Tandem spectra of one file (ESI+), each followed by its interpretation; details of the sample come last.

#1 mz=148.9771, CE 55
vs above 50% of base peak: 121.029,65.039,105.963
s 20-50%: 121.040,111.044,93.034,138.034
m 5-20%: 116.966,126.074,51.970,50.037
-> No confident match or formula. The spectrum may be mixed. Retention 18.2 min.

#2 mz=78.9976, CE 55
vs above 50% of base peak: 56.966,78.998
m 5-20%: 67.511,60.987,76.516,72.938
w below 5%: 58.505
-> Likely inorganic or metal-containing ion. Retention 18.2 min.

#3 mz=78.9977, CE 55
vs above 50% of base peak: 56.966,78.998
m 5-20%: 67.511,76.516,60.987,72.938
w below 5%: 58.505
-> Likely inorganic or metal-containing ion. Retention 18.4 min.

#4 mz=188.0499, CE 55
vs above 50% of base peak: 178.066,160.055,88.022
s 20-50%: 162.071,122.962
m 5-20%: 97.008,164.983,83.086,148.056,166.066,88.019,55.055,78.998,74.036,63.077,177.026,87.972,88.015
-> Precursor loses CO to 160.055. Retention 18.3 min.

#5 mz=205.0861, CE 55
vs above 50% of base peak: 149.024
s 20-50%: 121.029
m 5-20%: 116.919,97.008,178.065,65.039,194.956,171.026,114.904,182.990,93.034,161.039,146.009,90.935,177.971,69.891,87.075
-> The ion is C12H13O3+. Retention 18.4 min.
Chance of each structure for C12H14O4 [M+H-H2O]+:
- Monobutyl phthalate, CCCCOC(=O)c1ccccc1C(=O)O (30%)
- something else (70%)
Peak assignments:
- 65.039 = C5H5+
- 93.034 = C6H5O+
- 121.029 = C7H5O2+ loss of C5H8O
- 149.024 = C8H5O3+ loss of C4H8

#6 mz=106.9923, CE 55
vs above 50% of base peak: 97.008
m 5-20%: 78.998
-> Reads as aluminium adduct ion (AlCH4O4+). Retention 18.3 min.

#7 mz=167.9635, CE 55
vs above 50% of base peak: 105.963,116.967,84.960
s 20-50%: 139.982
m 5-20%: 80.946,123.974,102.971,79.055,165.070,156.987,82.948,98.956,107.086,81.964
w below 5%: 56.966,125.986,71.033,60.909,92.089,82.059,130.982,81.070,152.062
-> Likely inorganic or metal-containing ion. Retention 18.3 min.

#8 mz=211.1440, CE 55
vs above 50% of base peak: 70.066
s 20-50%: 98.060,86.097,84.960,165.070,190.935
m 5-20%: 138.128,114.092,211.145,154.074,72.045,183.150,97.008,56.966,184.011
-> Likely Cyclo(proline-leucine), CC(C)CC1NC(=O)C2CCCN2C1=O or a close isomer (C11H18N2O2, [M+H]+). Retention 18.4 min.
Chance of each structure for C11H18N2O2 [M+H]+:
- Cyclo(proline-leucine), CC(C)CC1NC(=O)C2CCCN2C1=O (47%)
- something else (53%)
Peak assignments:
- 70.066 = C4H8N+
- 72.045 = C3H6NO+
- 86.097 = C5H12N+
- 98.060 = C5H8NO+
- 114.092 = C6H12NO+ loss of C5H7NO
- 138.128 = C9H16N+ loss of C2H3NO2
- 154.074 = C7H10N2O2+•
- 183.150 = C10H19N2O+ loss of CO
- 211.145 = C11H19N2O2+ precursor

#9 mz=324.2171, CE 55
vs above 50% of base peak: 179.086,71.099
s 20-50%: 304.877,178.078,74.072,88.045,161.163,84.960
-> Tentative composition C18H30NO4+. Some main peaks are unassigned, so the spectrum may be mixed. Retention 18.2 min.

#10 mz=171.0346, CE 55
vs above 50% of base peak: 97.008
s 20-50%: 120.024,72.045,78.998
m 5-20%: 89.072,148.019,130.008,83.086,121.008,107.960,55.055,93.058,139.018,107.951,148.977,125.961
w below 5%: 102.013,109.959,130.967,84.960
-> Unknown. Retention 18.3 min.

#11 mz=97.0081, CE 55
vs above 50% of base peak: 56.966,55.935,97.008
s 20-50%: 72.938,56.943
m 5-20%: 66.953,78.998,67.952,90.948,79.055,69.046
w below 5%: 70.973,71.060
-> Likely inorganic or metal-containing ion. Retention 18.3 min.

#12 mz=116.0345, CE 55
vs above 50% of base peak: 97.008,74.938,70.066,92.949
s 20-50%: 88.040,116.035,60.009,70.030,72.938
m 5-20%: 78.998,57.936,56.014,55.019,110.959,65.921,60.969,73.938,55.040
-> Tentative composition C4H6NO3+. This spectrum alone may not be enough to confirm it. Some main peaks are unassigned, so the spectrum may be mixed. The spectrum may be mixed. Retention 18.3 min.

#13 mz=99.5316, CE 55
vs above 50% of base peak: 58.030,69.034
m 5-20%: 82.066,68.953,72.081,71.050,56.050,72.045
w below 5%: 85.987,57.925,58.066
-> Unknown. The spectrum may be mixed. Retention 18.3 min.

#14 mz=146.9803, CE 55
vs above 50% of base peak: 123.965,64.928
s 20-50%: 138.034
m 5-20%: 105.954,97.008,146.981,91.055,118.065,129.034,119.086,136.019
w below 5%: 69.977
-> Likely inorganic or metal-containing ion. Retention 18.2 min.

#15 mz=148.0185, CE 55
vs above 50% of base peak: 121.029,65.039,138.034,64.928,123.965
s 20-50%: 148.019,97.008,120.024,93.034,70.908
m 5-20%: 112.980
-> Precursor loses CO to 120.024. Retention 18.3 min.

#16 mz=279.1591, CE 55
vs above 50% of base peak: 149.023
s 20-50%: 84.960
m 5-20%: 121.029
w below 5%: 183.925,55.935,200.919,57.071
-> Tentatively Dibutyl phthalate, CCCCOC(=O)c1ccccc1C(=O)OCCCC or a related isomer (C16H22O4, [M+H]+). Class: Benzene and substituted derivatives. Retention 18.2 min.
Chance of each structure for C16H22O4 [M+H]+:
- Dibutyl phthalate, CCCCOC(=O)c1ccccc1C(=O)OCCCC (39%)
- Diisobutyl phthalate, CC(C)COC(=O)c1ccccc1C(=O)OCC(C)C (10%)
- 2-Methyl butyl propyl phthalate, CCCOC(=O)c1ccccc1C(=O)OCC(C)CC (5%)
- Octyl hydrogen phthalate, CCCCCCCCOC(=O)c1ccccc1C(=O)O (4%)
- something else (42%)
Peak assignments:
- 57.071 = C4H9+
- 121.029 = C7H5O2+
- 149.023 = C8H5O3+

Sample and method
Species: Bacteroides thetaiotaomicron
Acquired on: Thermo Q-Exactive HF
Preparation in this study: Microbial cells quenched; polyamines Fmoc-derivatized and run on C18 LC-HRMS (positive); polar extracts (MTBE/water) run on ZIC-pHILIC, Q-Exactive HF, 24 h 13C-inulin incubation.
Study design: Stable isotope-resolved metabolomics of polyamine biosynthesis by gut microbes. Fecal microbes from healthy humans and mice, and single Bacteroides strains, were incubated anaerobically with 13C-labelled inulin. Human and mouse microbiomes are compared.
Sample: strain: ATCC 29148; method: Fmoc-derivatization-LC-HRMS; material: microbial cells; treatment: 13C-labelled inulin tracer; time: 24 h
Study: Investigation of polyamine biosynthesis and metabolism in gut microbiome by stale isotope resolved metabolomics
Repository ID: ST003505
